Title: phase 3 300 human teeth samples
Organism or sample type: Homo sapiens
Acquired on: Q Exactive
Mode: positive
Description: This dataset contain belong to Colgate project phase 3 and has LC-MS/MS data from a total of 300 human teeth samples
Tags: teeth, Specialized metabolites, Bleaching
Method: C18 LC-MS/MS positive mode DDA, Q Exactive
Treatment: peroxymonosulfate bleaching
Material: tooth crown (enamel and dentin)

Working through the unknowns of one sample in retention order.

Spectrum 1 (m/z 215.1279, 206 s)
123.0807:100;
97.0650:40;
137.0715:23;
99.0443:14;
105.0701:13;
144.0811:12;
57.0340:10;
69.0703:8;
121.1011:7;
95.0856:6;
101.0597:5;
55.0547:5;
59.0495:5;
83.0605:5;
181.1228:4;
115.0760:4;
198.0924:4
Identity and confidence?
Candidate ion formulas, none certain: C11H19O4+ (75% of fragment height). Top candidate: [M+H]+ of C11H18O4. Under C11H19O4+: main product ions: 123.0807 C8H11O+, 121.1011 C9H13+, 115.0760 C6H11O2+, 105.0701 C8H9+, 101.0597 C5H9O2+, 99.0443 C5H7O2+, 97.0650 C6H9O+, 95.0856 C7H11+, 69.0703 C5H9+, 59.0495 C3H7O+, 57.0340 C3H5O+, 55.0547 C4H7+.

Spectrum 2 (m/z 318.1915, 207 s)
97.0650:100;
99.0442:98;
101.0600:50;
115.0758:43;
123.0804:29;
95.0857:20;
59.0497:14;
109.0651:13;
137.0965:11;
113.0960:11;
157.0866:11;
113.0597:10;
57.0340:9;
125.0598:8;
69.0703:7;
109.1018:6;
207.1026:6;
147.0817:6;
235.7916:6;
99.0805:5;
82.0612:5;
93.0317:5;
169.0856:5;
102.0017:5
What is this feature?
C15H28NO6+; most likely C15H24O6 as [M+NH4]+. No structure assigned.
Peaks: 57.0340 C3H5O+; 59.0497 C3H7O+; 69.0703 C5H9+; 95.0857 C7H11+; 97.0650 C6H9O+; 99.0442 C5H7O2+; 99.0805 C6H11O+; 101.0600 C5H9O2+; 109.0651 C7H9O+; 109.1018 C8H13+; 113.0597 C6H9O2+; 113.0960 C7H13O+; 115.0758 C6H11O2+; 123.0804 C8H11O+; 125.0598 C7H9O2+; 137.0965 C9H13O+; 147.0817 C10H11O+; 157.0866 C8H13O3+; 169.0856 C9H13O3+; 207.1026 C12H15O3+
Structure candidates for C15H24O6 [M+NH4]+, most likely first: CC=COC1C(C2COC(C)(C)O2)OC2OC(C)(C)OC21: 0.11; not listed: 0.89

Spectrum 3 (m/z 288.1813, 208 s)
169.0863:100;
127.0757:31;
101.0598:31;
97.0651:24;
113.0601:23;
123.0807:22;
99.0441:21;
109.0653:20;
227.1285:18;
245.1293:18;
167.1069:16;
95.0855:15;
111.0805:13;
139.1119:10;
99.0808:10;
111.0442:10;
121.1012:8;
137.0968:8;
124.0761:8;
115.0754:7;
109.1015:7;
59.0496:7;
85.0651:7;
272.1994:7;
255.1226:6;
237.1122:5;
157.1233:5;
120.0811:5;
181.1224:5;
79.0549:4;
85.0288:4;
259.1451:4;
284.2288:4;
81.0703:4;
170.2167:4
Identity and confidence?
C14H26NO5+; most likely C14H22O5 as [M+NH4]+. No structure assigned.
Peaks: 59.0496 C3H7O+; 79.0549 C6H7+; 81.0703 C6H9+; 85.0288 C4H5O2+; 85.0651 C5H9O+; 95.0855 C7H11+; 97.0651 C6H9O+; 99.0441 C5H7O2+; 99.0808 C6H11O+; 101.0598 C5H9O2+; 109.0653 C7H9O+; 109.1015 C8H13+; 111.0442 C6H7O2+; 111.0805 C7H11O+; 113.0601 C6H9O2+; 115.0754 C6H11O2+; 121.1012 C9H13+; 123.0807 C8H11O+; 127.0757 C7H11O2+; 137.0968 C9H13O+; 139.1119 C9H15O+; 157.1233 C9H17O2+; 167.1069 C10H15O2+; 169.0863 C9H13O3+; 181.1224 C11H17O2+; 227.1285 C12H19O4+ loss of C2H7NO

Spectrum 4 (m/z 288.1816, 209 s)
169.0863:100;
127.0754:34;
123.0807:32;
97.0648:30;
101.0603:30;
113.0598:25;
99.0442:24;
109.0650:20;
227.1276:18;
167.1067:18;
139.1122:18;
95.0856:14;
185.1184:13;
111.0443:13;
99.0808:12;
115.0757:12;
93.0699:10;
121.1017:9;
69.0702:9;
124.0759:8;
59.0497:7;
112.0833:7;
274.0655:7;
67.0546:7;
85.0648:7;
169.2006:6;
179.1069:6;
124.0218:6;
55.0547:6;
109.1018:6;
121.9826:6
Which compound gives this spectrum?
C14H26NO5+; most likely C14H22O5 as [M+NH4]+. No structure assigned.
Peaks: 55.0547 C4H7+; 59.0497 C3H7O+; 67.0546 C5H7+; 69.0702 C5H9+; 85.0648 C5H9O+; 93.0699 C7H9+; 95.0856 C7H11+; 97.0648 C6H9O+; 99.0442 C5H7O2+; 99.0808 C6H11O+; 101.0603 C5H9O2+; 109.0650 C7H9O+; 109.1018 C8H13+; 111.0443 C6H7O2+; 113.0598 C6H9O2+; 115.0757 C6H11O2+; 121.1017 C9H13+; 123.0807 C8H11O+; 127.0754 C7H11O2+; 139.1122 C9H15O+; 167.1067 C10H15O2+; 169.0863 C9H13O3+; 179.1069 C11H15O2+; 185.1184 C10H17O3+; 227.1276 C12H19O4+ loss of C2H7NO

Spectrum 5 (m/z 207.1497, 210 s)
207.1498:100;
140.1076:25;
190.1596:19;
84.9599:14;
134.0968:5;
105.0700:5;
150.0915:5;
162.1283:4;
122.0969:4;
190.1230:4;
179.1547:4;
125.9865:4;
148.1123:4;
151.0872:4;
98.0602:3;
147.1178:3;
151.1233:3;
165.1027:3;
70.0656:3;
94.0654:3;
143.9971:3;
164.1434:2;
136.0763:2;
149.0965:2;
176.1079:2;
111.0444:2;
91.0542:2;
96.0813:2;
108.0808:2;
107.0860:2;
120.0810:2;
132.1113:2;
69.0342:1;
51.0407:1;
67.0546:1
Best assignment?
C12H19N2O+; most likely C12H18N2O as [M+H]+. No structure assigned.
Peaks: 67.0546 C5H7+; 69.0342 C4H5O+; 70.0656 C4H8N+; 91.0542 C7H7+; 94.0654 C6H8N+; 96.0813 C6H10N+; 98.0602 C5H8NO+; 105.0700 C8H9+; 107.0860 C8H11+; 108.0808 C7H10N+ loss of C5H9NO; 120.0810 C8H10N+ loss of C4H9NO; 122.0969 C8H12N+ loss of C4H7NO; 134.0968 C9H12N+ loss of C3H7NO; 136.0763 C8H10NO+ loss of C4H9N; 140.1076 C8H14NO+ loss of C4H5N; 147.1178 C11H15+ loss of CH4N2O; 148.1123 C10H14N+ loss of C2H5NO; 149.0965 C10H13O+ loss of C2H6N2; 150.0915 C9H12NO+ loss of C3H7N; 151.0872 C8H11N2O+ loss of C4H8; 151.1233 C9H15N2+ loss of C3H4O; 162.1283 C11H16N+ loss of CH3NO; 164.1434 C11H18N+ loss of HNCO; 165.1027 C9H13N2O+ loss of C3H6; 176.1079 C11H14NO+ loss of CH5N; 179.1547 C11H19N2+ loss of CO; 190.1230 C12H16NO+ loss of NH3; 207.1498 precursor
Structure candidates for C12H18N2O [M+H]+, most likely first: Oxotremorine, O=C1CCCN1CC#CCN1CCCC1: 0.35; Agrocybenine, CC1=C2NC(C)(C)CC2=NC(C)(C)C1=O: 0.07; CC12CCC(C3CC(=O)NN=C31)C2(C)C: 0.05; not listed: 0.53

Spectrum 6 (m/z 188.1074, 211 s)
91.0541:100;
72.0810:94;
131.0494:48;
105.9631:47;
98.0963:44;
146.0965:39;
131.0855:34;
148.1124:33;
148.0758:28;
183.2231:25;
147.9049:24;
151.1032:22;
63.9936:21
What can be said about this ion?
Ion formula probably C12H14NO+.
Peaks: 63.9936 C4O+•; 72.0810 C4H10N+; 91.0541 C7H7+ loss of C5H7NO; 131.0494 C9H7O+ loss of C3H7N; 131.0855 C10H11+ loss of C2H3NO; 146.0965 C10H12N+ loss of C2H2O; 148.0758 C9H10NO+ loss of C3H4

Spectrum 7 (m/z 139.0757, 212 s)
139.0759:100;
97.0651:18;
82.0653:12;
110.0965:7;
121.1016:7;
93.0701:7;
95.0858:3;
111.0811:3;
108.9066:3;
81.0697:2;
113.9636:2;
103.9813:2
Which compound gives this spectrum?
C8H11O2+; most likely C8H10O2 as [M+H]+. No structure assigned.

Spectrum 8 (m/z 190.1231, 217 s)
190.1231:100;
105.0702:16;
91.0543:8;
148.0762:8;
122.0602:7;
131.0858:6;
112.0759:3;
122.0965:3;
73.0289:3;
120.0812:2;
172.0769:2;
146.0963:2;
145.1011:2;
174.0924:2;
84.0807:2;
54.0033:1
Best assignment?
C12H16NO+; most likely C12H15NO as [M+H]+. No structure assigned.
Peaks: 84.0807 C5H10N+; 91.0543 C7H7+ loss of C5H9NO; 105.0702 C8H9+ loss of C4H7NO; 112.0759 C6H10NO+ loss of C6H6; 120.0812 C8H10N+ loss of C4H6O; 122.0602 C7H8NO+ loss of C5H8; 122.0965 C8H12N+ loss of C4H4O; 131.0858 C10H11+ loss of C2H5NO; 145.1011 C11H13+ loss of CH3NO; 146.0963 C10H12N+ loss of C2H4O; 148.0762 C9H10NO+ loss of C3H6; 174.0924 C11H12NO+ loss of CH4; 190.1231 precursor

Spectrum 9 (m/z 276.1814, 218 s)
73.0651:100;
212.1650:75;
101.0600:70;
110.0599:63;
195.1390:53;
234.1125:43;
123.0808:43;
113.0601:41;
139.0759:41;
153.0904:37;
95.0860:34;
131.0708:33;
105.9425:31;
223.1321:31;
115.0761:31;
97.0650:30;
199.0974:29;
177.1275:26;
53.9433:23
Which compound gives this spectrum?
Ion formula C13H26NO5+; adduct and structure open. This scan alone may not settle the call.
Peaks: 73.0651 C4H9O+; 95.0860 C7H11+; 97.0650 C6H9O+; 101.0600 C5H9O2+; 113.0601 C6H9O2+; 115.0761 C6H11O2+; 123.0808 C8H11O+; 131.0708 C6H11O3+; 139.0759 C8H11O2+; 177.1275 C12H17O+ loss of CH9NO4; 195.1390 C12H19O2+ loss of CH7NO3; 199.0974 C10H15O4+ loss of C3H11NO; 212.1650 C12H22NO2+ loss of CH2O2 + H2O

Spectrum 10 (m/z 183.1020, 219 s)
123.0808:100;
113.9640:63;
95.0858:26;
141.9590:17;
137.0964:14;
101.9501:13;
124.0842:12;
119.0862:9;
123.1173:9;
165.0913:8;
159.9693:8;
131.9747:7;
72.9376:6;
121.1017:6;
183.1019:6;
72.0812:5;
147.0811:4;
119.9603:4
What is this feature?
C10H15O3+; most likely C10H14O3 as [M+H]+. No structure assigned.
Peaks: 95.0858 C7H11+ loss of C3H4O3; 119.0862 C9H11+ loss of CH2O2 + H2O; 121.1017 C9H13+ loss of CH2O3; 123.0808 C8H11O+ loss of C2H4O2; 137.0964 C9H13O+ loss of CH2O2; 147.0811 C10H11O+ loss of 2 H2O; 165.0913 C10H13O2+ loss of H2O; 183.1019 precursor

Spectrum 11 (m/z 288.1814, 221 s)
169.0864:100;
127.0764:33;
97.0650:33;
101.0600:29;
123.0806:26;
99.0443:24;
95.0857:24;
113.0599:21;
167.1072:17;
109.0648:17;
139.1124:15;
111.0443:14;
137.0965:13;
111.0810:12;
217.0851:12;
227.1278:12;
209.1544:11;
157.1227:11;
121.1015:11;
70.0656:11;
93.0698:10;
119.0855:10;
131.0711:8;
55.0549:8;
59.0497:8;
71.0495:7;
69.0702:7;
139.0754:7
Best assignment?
C14H26NO5+; most likely C14H22O5 as [M+NH4]+. No structure assigned.
Peaks: 55.0549 C4H7+; 59.0497 C3H7O+; 69.0702 C5H9+; 71.0495 C4H7O+; 93.0698 C7H9+; 95.0857 C7H11+; 97.0650 C6H9O+; 99.0443 C5H7O2+; 101.0600 C5H9O2+; 109.0648 C7H9O+; 111.0443 C6H7O2+; 111.0810 C7H11O+; 113.0599 C6H9O2+; 119.0855 C9H11+; 121.1015 C9H13+; 123.0806 C8H11O+; 127.0764 C7H11O2+; 131.0711 C6H11O3+; 137.0965 C9H13O+; 139.0754 C8H11O2+; 139.1124 C9H15O+; 157.1227 C9H17O2+; 167.1072 C10H15O2+; 169.0864 C9H13O3+; 209.1544 C13H21O2+ loss of CH5NO3; 227.1278 C12H19O4+ loss of C2H7NO

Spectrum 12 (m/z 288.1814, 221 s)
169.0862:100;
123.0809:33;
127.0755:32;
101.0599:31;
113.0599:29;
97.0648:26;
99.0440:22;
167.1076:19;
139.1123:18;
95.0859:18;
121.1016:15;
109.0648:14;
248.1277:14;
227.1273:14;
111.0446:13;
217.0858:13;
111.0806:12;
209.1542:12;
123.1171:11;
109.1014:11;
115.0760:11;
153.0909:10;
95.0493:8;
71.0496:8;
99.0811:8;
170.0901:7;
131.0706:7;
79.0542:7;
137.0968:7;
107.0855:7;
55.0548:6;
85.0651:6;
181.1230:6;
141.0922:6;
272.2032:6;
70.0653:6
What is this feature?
C14H26NO5+; most likely C14H22O5 as [M+NH4]+. No structure assigned.
Peaks: 55.0548 C4H7+; 71.0496 C4H7O+; 79.0542 C6H7+; 85.0651 C5H9O+; 95.0493 C6H7O+; 95.0859 C7H11+; 97.0648 C6H9O+; 99.0440 C5H7O2+; 99.0811 C6H11O+; 101.0599 C5H9O2+; 107.0855 C8H11+; 109.0648 C7H9O+; 109.1014 C8H13+; 111.0446 C6H7O2+; 111.0806 C7H11O+; 113.0599 C6H9O2+; 115.0760 C6H11O2+; 121.1016 C9H13+; 123.0809 C8H11O+; 123.1171 C9H15+; 127.0755 C7H11O2+; 131.0706 C6H11O3+; 137.0968 C9H13O+; 139.1123 C9H15O+; 141.0922 C8H13O2+; 153.0909 C9H13O2+; 167.1076 C10H15O2+; 169.0862 C9H13O3+; 181.1230 C11H17O2+; 209.1542 C13H21O2+ loss of CH5NO3; 227.1273 C12H19O4+ loss of C2H7NO

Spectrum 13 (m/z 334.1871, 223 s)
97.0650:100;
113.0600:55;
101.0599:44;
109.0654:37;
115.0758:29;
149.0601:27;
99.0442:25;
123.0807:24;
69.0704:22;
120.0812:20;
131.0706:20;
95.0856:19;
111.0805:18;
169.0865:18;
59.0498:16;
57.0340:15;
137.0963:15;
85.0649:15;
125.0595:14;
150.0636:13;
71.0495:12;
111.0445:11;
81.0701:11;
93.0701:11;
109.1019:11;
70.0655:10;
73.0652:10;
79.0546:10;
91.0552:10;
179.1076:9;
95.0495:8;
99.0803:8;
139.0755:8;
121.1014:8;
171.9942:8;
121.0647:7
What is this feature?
C15H28NO7+; most likely C15H24O7 as [M+NH4]+. No structure assigned.
Peaks: 57.0340 C3H5O+; 59.0498 C3H7O+; 69.0704 C5H9+; 71.0495 C4H7O+; 73.0652 C4H9O+; 79.0546 C6H7+; 81.0701 C6H9+; 85.0649 C5H9O+; 91.0552 C7H7+; 93.0701 C7H9+; 95.0495 C6H7O+; 95.0856 C7H11+; 97.0650 C6H9O+; 99.0442 C5H7O2+; 99.0803 C6H11O+; 101.0599 C5H9O2+; 109.0654 C7H9O+; 109.1019 C8H13+; 111.0445 C6H7O2+; 111.0805 C7H11O+; 113.0600 C6H9O2+; 115.0758 C6H11O2+; 121.0647 C8H9O+; 121.1014 C9H13+; 123.0807 C8H11O+; 125.0595 C7H9O2+; 131.0706 C6H11O3+; 137.0963 C9H13O+; 139.0755 C8H11O2+; 149.0601 C9H9O2+; 169.0865 C9H13O3+; 179.1076 C11H15O2+
Structure candidates for C15H24O7 [M+NH4]+, most likely first: CC1(C)OCC(C2OC(C)(C)OC2C2OC(C)(C)OC2=O)O1: 0.11; not listed: 0.89

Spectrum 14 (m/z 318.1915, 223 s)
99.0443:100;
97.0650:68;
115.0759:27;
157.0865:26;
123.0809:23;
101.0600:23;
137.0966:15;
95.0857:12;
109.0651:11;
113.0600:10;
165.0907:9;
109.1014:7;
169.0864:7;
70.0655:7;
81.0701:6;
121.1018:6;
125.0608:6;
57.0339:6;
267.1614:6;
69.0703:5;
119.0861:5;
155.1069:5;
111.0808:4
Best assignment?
C15H28NO6+; most likely C15H24O6 as [M+NH4]+. No structure assigned.
Peaks: 57.0339 C3H5O+; 69.0703 C5H9+; 81.0701 C6H9+; 95.0857 C7H11+; 97.0650 C6H9O+; 99.0443 C5H7O2+; 101.0600 C5H9O2+; 109.0651 C7H9O+; 109.1014 C8H13+; 111.0808 C7H11O+; 113.0600 C6H9O2+; 115.0759 C6H11O2+; 119.0861 C9H11+; 121.1018 C9H13+; 123.0809 C8H11O+; 125.0608 C7H9O2+; 137.0966 C9H13O+; 155.1069 C9H15O2+; 157.0865 C8H13O3+; 165.0907 C10H13O2+; 169.0864 C9H13O3+
Structure candidates for C15H24O6 [M+NH4]+, most likely first: CC=COC1C(C2COC(C)(C)O2)OC2OC(C)(C)OC21: 0.11; not listed: 0.89

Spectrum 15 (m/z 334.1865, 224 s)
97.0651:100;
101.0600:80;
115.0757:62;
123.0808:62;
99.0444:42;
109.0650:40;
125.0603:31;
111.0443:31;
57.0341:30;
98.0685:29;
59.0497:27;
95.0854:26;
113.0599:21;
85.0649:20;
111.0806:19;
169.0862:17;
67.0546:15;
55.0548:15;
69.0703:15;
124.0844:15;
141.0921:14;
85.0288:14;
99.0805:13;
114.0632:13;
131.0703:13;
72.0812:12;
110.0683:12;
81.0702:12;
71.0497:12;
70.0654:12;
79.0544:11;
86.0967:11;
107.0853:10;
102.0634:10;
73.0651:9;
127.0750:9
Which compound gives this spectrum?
C15H28NO7+; most likely C15H24O7 as [M+NH4]+. No structure assigned.
Peaks: 55.0548 C4H7+; 57.0341 C3H5O+; 59.0497 C3H7O+; 67.0546 C5H7+; 69.0703 C5H9+; 71.0497 C4H7O+; 73.0651 C4H9O+; 79.0544 C6H7+; 81.0702 C6H9+; 85.0288 C4H5O2+; 85.0649 C5H9O+; 95.0854 C7H11+; 97.0651 C6H9O+; 99.0444 C5H7O2+; 99.0805 C6H11O+; 101.0600 C5H9O2+; 107.0853 C8H11+; 109.0650 C7H9O+; 111.0443 C6H7O2+; 111.0806 C7H11O+; 113.0599 C6H9O2+; 115.0757 C6H11O2+; 123.0808 C8H11O+; 125.0603 C7H9O2+; 127.0750 C7H11O2+; 131.0703 C6H11O3+; 141.0921 C8H13O2+; 169.0862 C9H13O3+

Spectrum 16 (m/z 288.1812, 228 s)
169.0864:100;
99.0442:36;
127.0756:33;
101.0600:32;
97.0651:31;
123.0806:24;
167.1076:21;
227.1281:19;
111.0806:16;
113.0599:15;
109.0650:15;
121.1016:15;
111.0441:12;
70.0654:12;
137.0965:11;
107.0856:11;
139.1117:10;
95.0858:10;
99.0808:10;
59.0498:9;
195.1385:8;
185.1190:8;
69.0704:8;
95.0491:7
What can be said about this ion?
C14H26NO5+; most likely C14H22O5 as [M+NH4]+. No structure assigned.
Peaks: 59.0498 C3H7O+; 69.0704 C5H9+; 95.0491 C6H7O+; 95.0858 C7H11+; 97.0651 C6H9O+; 99.0442 C5H7O2+; 99.0808 C6H11O+; 101.0600 C5H9O2+; 107.0856 C8H11+; 109.0650 C7H9O+; 111.0441 C6H7O2+; 111.0806 C7H11O+; 113.0599 C6H9O2+; 121.1016 C9H13+; 123.0806 C8H11O+; 127.0756 C7H11O2+; 137.0965 C9H13O+; 139.1117 C9H15O+; 167.1076 C10H15O2+; 169.0864 C9H13O3+; 195.1385 C12H19O2+ loss of C2H7NO3; 227.1281 C12H19O4+ loss of C2H7NO
